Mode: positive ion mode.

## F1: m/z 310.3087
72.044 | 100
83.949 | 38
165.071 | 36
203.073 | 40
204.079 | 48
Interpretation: Tentative composition C20H40NO+. A better scan would help confirm this. RT = 14.6 min

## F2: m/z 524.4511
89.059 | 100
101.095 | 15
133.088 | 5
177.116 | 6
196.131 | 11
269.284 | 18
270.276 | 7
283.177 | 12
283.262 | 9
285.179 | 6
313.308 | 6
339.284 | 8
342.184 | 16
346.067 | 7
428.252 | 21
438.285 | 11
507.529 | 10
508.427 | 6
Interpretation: Tentative composition C28H62NO7+. Estimated probability 0.53. RT = 14.6 min.
Peak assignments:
- 283.262 = C18H35O2+
- 269.284 = C18H37O+
- 101.095 = C6H13O+
Chance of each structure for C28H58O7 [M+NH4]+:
- CCCCCCCCCCCCCCCCOCCOCCOCCOCCOCCOCCO, p=0.35
- not listed, p=0.65

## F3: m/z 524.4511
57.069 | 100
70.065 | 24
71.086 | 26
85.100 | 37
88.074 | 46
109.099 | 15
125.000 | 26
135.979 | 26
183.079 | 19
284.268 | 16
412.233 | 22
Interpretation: Tentative composition C28H62NO7+. A better scan would help confirm this. RT = 14.6 min

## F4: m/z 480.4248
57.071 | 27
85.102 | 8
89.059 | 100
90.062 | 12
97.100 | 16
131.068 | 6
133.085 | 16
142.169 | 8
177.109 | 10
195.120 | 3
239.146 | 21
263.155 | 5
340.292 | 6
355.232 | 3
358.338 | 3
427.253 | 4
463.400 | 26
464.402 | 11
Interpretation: Tentative composition C26H58NO6+. A better scan would help confirm this. Estimated probability 0.72. RT = 14.6 min.
Peak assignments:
- 463.400 = C26H55O6+ (NH3 lost)
- 85.102 = C6H13+
- 57.071 = C4H9+

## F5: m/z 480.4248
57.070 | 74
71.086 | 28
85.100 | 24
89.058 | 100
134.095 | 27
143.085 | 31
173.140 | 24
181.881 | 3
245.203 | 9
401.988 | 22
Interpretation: Tentative composition C26H58NO6+. RT = 14.6 min

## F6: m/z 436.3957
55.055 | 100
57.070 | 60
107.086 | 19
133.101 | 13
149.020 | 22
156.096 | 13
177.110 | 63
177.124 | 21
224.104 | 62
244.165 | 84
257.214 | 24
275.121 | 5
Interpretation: Fragments with one fitting formula: 133.101 C10H13+, 107.086 C8H11+, 57.070 C4H9+, 55.055 C4H7+. Formula: undetermined. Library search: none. RT = 14.7 min

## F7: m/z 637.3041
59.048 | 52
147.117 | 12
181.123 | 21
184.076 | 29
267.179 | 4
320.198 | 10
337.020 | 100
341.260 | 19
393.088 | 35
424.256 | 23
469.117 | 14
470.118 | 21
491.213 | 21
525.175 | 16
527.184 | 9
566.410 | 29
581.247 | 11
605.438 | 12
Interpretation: Tentative composition C23H46N6NaO13+. A better scan would help confirm this. Estimated probability 0.84. RT = 14.7 min.
Peak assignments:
- 525.175 = C15H30N6NaO13+
- 184.076 = C12H10NO+
- 181.123 = C11H17O2+
- 147.117 = C11H15+

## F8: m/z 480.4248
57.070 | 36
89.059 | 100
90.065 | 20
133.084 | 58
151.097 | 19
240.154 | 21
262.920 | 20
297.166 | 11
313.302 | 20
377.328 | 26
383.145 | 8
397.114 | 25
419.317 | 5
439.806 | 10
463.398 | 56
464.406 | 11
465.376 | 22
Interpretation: [M+NH4]+ of C26H54O6; a weak lead is 2-[2-[2-[2-(2-hexadecoxyethoxy)ethoxy]ethoxy]ethoxy]ethanol, CCCCCCCCCCCCCCCCOCCOCCOCCOCCOCCO or something close to it. RT = 14.7 min

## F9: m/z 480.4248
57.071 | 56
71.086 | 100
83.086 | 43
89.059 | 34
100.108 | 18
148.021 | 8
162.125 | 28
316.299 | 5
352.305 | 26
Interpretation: Tentative composition C26H58NO6+. Estimated probability 0.63. RT = 14.7 min.
Peak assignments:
- 83.086 = C6H11+
- 71.086 = C5H11+
Chance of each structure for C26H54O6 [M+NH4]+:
- 2-[2-[2-[2-(2-hexadecoxyethoxy)ethoxy]ethoxy]ethoxy]ethanol, CCCCCCCCCCCCCCCCOCCOCCOCCOCCOCCO, p=0.26
- not listed, p=0.74

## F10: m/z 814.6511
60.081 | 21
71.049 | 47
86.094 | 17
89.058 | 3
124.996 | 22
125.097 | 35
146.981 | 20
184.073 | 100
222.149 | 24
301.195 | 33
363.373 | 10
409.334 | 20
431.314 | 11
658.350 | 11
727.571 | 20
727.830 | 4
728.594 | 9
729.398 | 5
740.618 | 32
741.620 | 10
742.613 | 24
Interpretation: Fragments with one fitting formula: 125.097 C8H13O+, 60.081 C3H10N+. Formula: undetermined. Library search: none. RT = 14.7 min

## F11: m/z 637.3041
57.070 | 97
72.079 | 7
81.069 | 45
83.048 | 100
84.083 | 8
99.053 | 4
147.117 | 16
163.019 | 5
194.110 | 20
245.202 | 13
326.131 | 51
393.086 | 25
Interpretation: [M+Na]+ of C23H46N6O13; a weak lead is Neomycin, NCC1OC(OC2C(CO)OC(OC3C(O)C(N)CC(N)C3OC3OC(CN)C(O)C(O)C3N)C2O)C(N)C(O)C1O or something close to it. A better scan would help confirm this. Estimated probability 0.69. RT = 14.7 min.
Peak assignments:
- 245.202 = C16H25N2+
- 194.110 = C15H14+•
- 147.117 = C11H15+
- 81.069 = C6H9+
- 57.070 = C4H9+
Chance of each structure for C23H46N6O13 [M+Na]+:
- Neomycin, NCC1OC(OC2C(CO)OC(OC3C(O)C(N)CC(N)C3OC3OC(CN)C(O)C(O)C3N)C2O)C(N)C(O)C1O, p=0.69
- not listed, p=0.31

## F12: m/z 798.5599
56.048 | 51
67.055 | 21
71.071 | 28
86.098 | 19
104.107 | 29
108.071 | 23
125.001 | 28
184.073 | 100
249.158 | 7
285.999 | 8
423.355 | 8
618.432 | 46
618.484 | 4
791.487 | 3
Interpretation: Tentative composition C44H81NO9P+. RT = 14.7 min

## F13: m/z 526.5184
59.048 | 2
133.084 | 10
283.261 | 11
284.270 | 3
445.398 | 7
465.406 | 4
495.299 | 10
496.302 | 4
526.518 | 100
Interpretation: Tentative composition C33H68NO3+. RT = 14.7 min

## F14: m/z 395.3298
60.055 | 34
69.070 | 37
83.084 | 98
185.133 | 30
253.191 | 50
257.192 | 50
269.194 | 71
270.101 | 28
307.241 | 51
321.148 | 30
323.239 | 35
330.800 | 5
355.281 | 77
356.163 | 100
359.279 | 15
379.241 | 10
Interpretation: Tentative composition C28H43O+. A better scan would help confirm this. Some main peaks are unassigned, so the spectrum may be mixed. RT = 14.7 min

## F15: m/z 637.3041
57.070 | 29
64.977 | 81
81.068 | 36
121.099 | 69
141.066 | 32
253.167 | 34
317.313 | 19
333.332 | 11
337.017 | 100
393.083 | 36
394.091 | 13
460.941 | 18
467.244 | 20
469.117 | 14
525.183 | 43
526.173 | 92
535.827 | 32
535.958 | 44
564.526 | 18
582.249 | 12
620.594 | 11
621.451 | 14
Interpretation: Likely Neomycin, NCC1OC(OC2C(CO)OC(OC3C(O)C(N)CC(N)C3OC3OC(CN)C(O)C(O)C3N)C2O)C(N)C(O)C1O or a close isomer (C23H46N6O13, [M+Na]+). A better scan would help confirm this. Estimated probability 0.75. RT = 14.7 min.
Peak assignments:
- 333.332 = C16H41N6O+
- 141.066 = C6H9N2O2+
- 57.070 = C4H9+
Chance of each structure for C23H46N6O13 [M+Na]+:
- Neomycin, NCC1OC(OC2C(CO)OC(OC3C(O)C(N)CC(N)C3OC3OC(CN)C(O)C(O)C3N)C2O)C(N)C(O)C1O, p=0.75
- not listed, p=0.25

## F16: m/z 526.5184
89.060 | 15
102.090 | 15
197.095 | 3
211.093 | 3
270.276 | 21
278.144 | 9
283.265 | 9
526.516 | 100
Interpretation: Tentative composition C33H68NO3+. A better scan would help confirm this. RT = 14.7 min

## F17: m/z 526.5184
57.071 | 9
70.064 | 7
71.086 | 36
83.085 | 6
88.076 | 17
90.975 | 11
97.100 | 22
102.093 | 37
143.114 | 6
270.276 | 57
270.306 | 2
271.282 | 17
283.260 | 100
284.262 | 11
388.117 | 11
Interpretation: Tentative composition C33H68NO3+. A better scan would help confirm this. RT = 14.7 min

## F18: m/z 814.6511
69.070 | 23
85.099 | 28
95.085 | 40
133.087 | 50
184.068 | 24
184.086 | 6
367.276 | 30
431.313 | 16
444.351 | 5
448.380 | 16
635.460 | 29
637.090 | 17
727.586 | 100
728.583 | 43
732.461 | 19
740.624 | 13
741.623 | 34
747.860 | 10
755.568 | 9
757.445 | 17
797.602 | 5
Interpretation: Fragments with one fitting formula: 95.085 C7H11+, 69.070 C5H9+. Formula: undetermined. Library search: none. RT = 14.8 min

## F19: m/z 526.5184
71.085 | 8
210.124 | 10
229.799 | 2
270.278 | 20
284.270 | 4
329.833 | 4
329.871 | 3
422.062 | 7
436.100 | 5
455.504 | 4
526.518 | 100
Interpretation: Tentative composition C33H68NO3+. RT = 14.8 min

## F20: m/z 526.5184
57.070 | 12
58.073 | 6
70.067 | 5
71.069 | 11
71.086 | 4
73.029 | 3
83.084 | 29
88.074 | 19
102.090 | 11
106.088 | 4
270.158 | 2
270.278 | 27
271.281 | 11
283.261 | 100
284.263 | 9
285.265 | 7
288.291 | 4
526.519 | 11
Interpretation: Tentative composition C33H68NO3+. A better scan would help confirm this. Estimated probability 0.81. RT = 14.8 min.
Peak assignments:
- 526.519 = precursor
- 283.261 = C18H35O2+
- 270.278 = C17H36NO+
- 57.070 = C4H9+

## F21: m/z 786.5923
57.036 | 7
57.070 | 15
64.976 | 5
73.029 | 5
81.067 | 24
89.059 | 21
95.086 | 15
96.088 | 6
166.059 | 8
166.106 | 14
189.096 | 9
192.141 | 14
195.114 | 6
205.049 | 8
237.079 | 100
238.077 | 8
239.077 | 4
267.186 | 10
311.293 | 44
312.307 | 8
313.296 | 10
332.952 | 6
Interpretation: Tentative composition C40H84NO13+. Estimated probability 0.58. RT = 14.8 min.
Peak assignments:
- 311.293 = C20H39O2+
- 237.079 = C15H11NO2+•
- 205.049 = C11H9O4+
- 95.086 = C7H11+
- 89.059 = C4H9O2+
- 57.070 = C4H9+

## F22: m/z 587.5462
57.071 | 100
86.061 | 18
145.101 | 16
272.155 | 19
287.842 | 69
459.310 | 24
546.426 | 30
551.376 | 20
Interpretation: Fragments with one fitting formula: 145.101 C11H13+, 86.061 C4H8NO+, 57.071 C4H9+. Formula: undetermined. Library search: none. RT = 14.8 min

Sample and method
Listed for the study as a whole: Tolypocladium inflatum, Tolypocladium geodes, Tolypocladium cylindrosporum, Tolypocladium tundrense
Mass spectrometer: 6545 Q-TOF LC/MS
Preparation in this study: Fungal extracts were prefractionated and further separated by HPLC; fractions analysed on an Agilent 6545 Q-TOF LC/MS.
Study: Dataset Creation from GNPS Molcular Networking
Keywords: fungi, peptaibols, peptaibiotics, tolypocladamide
